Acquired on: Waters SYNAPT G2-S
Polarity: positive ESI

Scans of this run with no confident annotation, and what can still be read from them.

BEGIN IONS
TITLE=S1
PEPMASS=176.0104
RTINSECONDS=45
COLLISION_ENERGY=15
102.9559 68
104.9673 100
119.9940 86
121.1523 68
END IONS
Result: Tentative composition C7H7KNO2+. This ion alone may not settle the call. Some main peaks are unassigned, so the spectrum may be mixed.

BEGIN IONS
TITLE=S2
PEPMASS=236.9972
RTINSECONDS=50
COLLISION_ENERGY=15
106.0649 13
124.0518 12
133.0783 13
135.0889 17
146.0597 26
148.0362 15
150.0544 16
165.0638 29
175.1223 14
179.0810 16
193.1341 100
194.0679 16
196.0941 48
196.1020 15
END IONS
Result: No annotation.

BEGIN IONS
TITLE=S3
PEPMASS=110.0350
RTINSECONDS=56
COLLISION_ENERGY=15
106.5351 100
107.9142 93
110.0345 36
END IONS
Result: Tentative composition C4H4N3O+. May be an in-source fragment. Some main peaks are unassigned, so the spectrum may be mixed.

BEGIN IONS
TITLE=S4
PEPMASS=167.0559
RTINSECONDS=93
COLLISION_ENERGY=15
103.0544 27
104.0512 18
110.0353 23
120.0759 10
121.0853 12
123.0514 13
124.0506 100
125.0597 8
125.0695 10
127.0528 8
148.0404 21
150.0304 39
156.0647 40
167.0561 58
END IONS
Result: Ion C6H7N4O2+, likely [M+H]+ of C6H6N4O2; structure open. (p = 0.83).
Peak formulas, by exact mass: 167.0561: precursor | 150.0304: C6H4N3O2+ (NH3 lost) | 124.0506: C5H6N3O+ (HNCO lost) | 110.0353: C4H4N3O+ (C2H3NO lost)
Chance of each structure for C6H6N4O2 [M+H]+: 7-methylxanthine, Cn1cnc2nc(O)nc(O)c21 (5%) | 8-Methylxanthine, Cc1nc2[nH]c(=O)[nH]c(=O)c2[nH]1 (4%) | 4-methyl-2,5-dihydro-1H-pyrazolo[3,4-d]pyrimidine-3,6-dione, Cc1[nH]c(=O)nc2[nH][nH]c(=O)c12 (3%) | none of these (88%)

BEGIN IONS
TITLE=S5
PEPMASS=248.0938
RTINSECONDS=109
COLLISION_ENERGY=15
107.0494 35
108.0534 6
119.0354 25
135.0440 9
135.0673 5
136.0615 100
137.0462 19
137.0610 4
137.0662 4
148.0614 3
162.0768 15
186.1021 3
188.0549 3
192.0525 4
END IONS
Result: Formula candidates: C10H18NO4S+ 0.32.

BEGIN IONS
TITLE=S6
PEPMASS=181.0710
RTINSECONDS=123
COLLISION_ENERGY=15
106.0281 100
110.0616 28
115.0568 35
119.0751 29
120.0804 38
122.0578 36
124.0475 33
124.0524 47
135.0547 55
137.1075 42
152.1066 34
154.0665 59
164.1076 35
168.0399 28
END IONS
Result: Tentative composition C7H9N4O2+. This scan alone may not settle the call. Some main peaks are unassigned, so the spectrum may be mixed.

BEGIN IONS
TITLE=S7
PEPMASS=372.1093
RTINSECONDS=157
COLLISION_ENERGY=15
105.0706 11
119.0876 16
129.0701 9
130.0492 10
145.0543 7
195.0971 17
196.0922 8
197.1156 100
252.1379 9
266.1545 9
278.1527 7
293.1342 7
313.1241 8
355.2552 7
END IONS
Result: By mass alone: 129.0701 C10H9+, 105.0706 C8H9+.

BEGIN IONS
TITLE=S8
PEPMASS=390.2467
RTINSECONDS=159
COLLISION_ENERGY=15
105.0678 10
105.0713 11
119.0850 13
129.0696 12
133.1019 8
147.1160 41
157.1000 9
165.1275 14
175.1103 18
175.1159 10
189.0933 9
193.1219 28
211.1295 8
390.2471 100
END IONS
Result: By mass alone: 133.1019 C10H13+.

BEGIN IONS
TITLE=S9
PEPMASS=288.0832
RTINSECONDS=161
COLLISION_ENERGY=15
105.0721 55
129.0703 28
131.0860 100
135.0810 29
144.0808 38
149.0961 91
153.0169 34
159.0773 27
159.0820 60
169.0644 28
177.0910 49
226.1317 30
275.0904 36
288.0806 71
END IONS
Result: By mass alone: 144.0808 C10H10N+, 131.0860 C10H11+, 129.0703 C10H9+.

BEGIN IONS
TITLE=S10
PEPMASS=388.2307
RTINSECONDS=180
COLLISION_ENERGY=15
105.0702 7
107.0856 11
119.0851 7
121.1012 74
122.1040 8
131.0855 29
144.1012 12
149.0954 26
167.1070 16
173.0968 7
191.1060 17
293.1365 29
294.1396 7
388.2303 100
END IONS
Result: A weak lead: CAR 12:2;O3, C19H33NO7, [M+H]+. (p = 0.53).
Peak formulas, by exact mass: 388.2303: precursor | 293.1365: C16H21O5+ (C3H13NO2 lost) | 191.1060: C12H15O2+ (C7H19NO5 lost) | 173.0968: C12H13O+ | 167.1070: C10H15O2+ | 149.0954: C10H13O+ | 144.1012: C7H14NO2+ | 131.0855: C10H11+ | 121.1012: C9H13+ | 119.0851: C9H11+ | 107.0856: C8H11+ | 105.0702: C8H9+

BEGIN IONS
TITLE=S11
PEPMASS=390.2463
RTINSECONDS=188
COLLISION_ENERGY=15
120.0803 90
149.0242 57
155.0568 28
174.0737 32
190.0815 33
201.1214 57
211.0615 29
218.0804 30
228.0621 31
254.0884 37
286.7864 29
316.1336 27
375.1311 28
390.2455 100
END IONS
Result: Unknown.

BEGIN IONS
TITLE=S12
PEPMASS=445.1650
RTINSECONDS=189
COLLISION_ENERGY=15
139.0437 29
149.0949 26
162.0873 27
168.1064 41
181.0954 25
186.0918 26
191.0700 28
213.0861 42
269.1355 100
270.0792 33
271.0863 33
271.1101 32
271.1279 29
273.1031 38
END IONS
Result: Neutral losses: C6H8O6 to 269.1355.

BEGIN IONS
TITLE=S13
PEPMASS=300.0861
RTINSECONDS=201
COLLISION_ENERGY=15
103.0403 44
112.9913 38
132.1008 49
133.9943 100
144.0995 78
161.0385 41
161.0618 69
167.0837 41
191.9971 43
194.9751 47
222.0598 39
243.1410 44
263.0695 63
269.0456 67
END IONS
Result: Neutral losses: CH5N to 269.0456.

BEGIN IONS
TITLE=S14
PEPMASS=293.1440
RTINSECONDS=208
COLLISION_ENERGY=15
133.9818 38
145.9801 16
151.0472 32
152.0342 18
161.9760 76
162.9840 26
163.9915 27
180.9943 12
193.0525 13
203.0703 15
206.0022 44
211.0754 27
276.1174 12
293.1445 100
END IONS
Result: Neutral losses: NH3 to 276.1174.

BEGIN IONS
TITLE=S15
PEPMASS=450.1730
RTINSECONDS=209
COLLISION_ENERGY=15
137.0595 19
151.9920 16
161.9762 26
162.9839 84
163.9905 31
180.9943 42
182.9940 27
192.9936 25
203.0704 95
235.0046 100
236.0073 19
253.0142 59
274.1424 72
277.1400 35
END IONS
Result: Composition C22H28NO9+; not identified further. This scan alone may not settle the call. Some main peaks are unassigned, so the spectrum may be mixed.

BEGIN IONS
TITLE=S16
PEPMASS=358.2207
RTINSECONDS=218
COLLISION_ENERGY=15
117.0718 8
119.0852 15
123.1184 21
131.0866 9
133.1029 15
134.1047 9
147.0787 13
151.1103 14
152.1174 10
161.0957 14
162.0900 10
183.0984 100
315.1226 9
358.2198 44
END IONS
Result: By mass alone: 131.0866 C10H11+.

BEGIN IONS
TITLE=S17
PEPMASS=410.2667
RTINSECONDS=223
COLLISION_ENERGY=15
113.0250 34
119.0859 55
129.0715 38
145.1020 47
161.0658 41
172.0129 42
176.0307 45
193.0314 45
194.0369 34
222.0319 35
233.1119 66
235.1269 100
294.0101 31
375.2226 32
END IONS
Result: By mass alone: 145.1020 C11H13+, 119.0859 C9H11+. The spectrum may be mixed.

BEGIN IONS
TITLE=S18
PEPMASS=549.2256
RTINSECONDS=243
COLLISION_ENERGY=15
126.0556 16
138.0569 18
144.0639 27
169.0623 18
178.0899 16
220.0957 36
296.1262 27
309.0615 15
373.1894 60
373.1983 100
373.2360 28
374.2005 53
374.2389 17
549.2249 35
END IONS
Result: Tentative composition C26H38NaO11+. This scan alone may not settle the call. (p = 0.74).
Peak formulas, by exact mass: 549.2249: precursor | 373.1983: C20H30NaO5+ (C6H8O6 lost) | 309.0615: C14H13O8+ | 169.0623: C10H10NaO+

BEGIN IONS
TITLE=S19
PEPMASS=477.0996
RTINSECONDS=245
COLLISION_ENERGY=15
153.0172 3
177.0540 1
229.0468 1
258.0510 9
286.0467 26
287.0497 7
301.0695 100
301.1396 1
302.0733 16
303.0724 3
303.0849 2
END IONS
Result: [M+H]+ of C22H20O12; a weak lead is Chrysoeriol glucuronide, COc1cc(-c2cc(=O)c3c(O)cc(OC4OC(C(=O)O)C(O)C(O)C4O)cc3o2)ccc1O or something close to it. Class: Flavonoids. (p = 0.52).
Peak formulas, by exact mass: 301.0695: C16H13O6+ (C6H8O6 lost)
Chance of each structure for C22H20O12 [M+H]+: Chrysoeriol glucuronide, COc1cc(-c2cc(=O)c3c(O)cc(OC4OC(C(=O)O)C(O)C(O)C4O)cc3o2)ccc1O (26%) | Diosmetin 7-glucuronide, COc1ccc(-c2cc(=O)c3c(O)cc(OC4OC(C(=O)O)C(O)C(O)C4O)cc3o2)cc1O (17%) | none of these (57%)

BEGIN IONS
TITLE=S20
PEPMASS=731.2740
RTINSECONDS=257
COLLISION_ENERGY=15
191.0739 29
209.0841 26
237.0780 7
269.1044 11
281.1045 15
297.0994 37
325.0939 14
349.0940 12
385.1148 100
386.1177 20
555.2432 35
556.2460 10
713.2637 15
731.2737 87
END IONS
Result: Neutral losses: H2O to 713.2637, C6H8O6 to 555.2432. Formula candidates: C39H44N2O10P+ 0.45.

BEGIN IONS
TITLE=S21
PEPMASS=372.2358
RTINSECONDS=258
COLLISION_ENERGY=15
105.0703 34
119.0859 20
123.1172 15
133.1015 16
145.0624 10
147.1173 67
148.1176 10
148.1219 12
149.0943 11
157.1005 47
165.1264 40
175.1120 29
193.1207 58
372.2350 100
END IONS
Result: By mass alone: 147.1173 C11H15+, 133.1015 C10H13+, 123.1172 C9H15+, 119.0859 C9H11+, 105.0703 C8H9+.

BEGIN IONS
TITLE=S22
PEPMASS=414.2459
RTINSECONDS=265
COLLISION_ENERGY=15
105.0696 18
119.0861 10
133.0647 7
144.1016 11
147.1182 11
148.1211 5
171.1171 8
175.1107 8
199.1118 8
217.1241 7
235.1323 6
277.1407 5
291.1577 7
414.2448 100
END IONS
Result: By mass alone: 171.1171 C13H15+, 119.0861 C9H11+. Formula candidates: C19H37NNaO7+ 0.14.

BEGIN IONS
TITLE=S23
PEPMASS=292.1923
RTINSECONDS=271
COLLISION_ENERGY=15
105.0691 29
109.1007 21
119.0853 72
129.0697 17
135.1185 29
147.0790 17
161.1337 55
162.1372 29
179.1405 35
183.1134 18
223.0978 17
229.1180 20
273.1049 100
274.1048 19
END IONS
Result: By mass alone: 161.1337 C12H17+.

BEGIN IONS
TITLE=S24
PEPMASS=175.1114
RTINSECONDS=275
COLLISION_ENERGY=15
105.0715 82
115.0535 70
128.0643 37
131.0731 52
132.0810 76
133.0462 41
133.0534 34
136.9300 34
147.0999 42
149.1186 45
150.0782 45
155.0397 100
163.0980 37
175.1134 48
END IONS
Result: Tentative composition C12H15O+. This ion alone may not settle the call. Some main peaks are unassigned, so the spectrum may be mixed.

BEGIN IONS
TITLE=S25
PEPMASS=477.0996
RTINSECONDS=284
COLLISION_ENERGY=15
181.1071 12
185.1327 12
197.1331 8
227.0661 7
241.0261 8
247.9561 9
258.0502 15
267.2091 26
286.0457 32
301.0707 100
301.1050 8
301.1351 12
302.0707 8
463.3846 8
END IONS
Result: Neutral losses: C6H8O6 to 301.0707. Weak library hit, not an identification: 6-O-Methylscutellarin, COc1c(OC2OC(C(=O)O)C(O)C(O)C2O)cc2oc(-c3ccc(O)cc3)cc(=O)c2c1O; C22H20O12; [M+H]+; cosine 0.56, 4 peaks.

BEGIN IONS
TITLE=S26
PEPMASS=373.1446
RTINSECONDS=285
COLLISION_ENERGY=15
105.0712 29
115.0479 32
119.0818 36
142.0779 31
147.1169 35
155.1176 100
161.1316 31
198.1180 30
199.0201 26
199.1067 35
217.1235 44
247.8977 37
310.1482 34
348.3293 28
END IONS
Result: By mass alone: 147.1169 C11H15+, 105.0712 C8H9+.

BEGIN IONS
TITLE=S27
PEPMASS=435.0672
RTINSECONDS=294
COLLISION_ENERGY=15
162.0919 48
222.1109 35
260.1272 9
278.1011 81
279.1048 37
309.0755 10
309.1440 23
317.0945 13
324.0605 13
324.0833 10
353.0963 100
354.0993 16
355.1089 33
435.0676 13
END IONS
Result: Neutral losses: SO3 to 355.1089. Formula candidates: C10H21N4O11P2+ 0.41; C19H19N2O6S2+ 0.17.

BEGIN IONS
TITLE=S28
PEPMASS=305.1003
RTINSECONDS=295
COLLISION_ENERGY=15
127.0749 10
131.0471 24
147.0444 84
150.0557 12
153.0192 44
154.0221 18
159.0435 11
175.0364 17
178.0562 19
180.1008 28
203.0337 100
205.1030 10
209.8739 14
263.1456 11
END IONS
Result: Tentative composition C16H17O6+. Class: Coumarins and derivatives. (p = 0.86).
Peak formulas, by exact mass: 203.0337: C11H7O4+ (C5H10O2 lost) | 159.0435: C10H7O2+ (C6H10O4 lost) | 153.0192: C7H5O4+ (C9H12O2 lost) | 147.0444: C9H7O2+ (C7H10O4 lost) | 127.0749: C7H11O2+ (C9H6O4 lost)
Chance of each structure for C16H16O6 [M+H]+: Oxypeucedanin, CC(C)(O)C(O)COc1c2ccoc2cc2oc(=O)ccc12 (30%) | Heraclenol, CC(C)(O)C(O)COc1c2occc2cc2ccc(=O)oc12 (6%) | 3-(2,3-dihydroxy-3-methylbutoxy)furo[3,2-g]chromen-7-one, CC(C)(O)C(O)COc1coc2cc3oc(=O)ccc3cc12 (3%) | none of these (61%)

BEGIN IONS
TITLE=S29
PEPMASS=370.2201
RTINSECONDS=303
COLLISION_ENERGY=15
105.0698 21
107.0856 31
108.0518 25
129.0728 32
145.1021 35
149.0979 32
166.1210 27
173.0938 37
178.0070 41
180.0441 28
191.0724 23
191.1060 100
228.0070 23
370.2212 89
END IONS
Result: By mass alone: 145.1021 C11H13+, 107.0856 C8H11+, 105.0698 C8H9+.
